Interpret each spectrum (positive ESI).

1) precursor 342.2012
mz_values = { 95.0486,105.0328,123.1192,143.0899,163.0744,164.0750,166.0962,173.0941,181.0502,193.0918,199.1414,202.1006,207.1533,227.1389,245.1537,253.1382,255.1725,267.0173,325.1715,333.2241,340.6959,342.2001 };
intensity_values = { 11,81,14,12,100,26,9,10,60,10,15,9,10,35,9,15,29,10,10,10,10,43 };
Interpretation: Formula: undetermined. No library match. RT = 2.4 min

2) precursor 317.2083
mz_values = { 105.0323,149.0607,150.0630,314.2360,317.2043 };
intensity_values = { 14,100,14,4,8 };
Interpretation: Tentative composition C18H30NaO3+. Another ion of the same compound would help confirm this. RT = 4.5 min

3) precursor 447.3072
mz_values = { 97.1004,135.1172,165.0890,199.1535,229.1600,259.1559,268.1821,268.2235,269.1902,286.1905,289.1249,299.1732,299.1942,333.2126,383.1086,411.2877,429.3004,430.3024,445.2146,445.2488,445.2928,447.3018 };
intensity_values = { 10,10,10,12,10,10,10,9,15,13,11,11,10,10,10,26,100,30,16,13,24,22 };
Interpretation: C27H43O5+; most likely C27H42O5 as [M+H]+. No structure assigned. A better scan would help confirm this. RT = 4.8 min.
Possible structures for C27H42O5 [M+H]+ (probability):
  CC(CCC(=O)O)C1CCC2(C)C3C(=O)CC4C(C)(C)C(O)CCC4(C)C3C(=O)CC12C: 31%
  CC1CCC2(OC1)OC1CC3C4CCC5CC(O)CCC5(C)C4C(=O)C(O)C3(C)C1C2C: 7%
  something else: 62%
Peak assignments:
  97.1004: C7H13+
  135.1172: C10H15+
  269.1902: C19H25O+ loss of C8H18O4
  411.2877: C27H39O3+ loss of 2 H2O
  429.3004: C27H41O4+ loss of H2O

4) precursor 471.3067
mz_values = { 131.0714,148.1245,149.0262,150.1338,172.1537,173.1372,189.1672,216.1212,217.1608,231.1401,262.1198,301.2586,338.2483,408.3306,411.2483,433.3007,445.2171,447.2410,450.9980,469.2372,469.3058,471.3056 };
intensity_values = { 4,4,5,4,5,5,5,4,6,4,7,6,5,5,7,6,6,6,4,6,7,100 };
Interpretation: Tentative composition C27H44NaO5+. Another ion of the same compound would help confirm this. RT = 5.0 min

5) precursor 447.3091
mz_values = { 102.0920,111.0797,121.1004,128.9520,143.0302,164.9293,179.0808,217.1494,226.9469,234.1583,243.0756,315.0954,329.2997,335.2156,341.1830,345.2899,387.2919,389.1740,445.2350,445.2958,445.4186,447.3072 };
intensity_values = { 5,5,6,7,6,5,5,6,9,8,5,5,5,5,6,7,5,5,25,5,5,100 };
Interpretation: Low-mass fragments fit 121.1004 C9H13+, 102.0920 C5H12NO+. Formula: undetermined. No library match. RT = 7.3 min

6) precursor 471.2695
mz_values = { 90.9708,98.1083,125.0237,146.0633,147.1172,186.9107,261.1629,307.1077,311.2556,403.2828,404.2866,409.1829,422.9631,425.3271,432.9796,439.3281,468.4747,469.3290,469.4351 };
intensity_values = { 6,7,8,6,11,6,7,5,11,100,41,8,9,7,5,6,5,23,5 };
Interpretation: Low-mass fragments fit 147.1172 C11H15+, 125.0237 C6H5O3+. Formula: undetermined. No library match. RT = 7.3 min

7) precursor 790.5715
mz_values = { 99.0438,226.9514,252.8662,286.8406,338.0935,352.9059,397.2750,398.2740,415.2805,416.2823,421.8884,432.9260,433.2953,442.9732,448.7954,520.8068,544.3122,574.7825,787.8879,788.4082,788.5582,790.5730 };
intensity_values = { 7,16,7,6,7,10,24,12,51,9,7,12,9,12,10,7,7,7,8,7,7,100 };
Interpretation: Tentative composition C48H78NaO7+. The selected precursor is its M+1 isotope peak. RT = 8.1 min

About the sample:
Organism or sample type: Homo sapiens
Acquired on: maXis
Sample metadata: material: feces
Data set: Danone fermentation study
Repository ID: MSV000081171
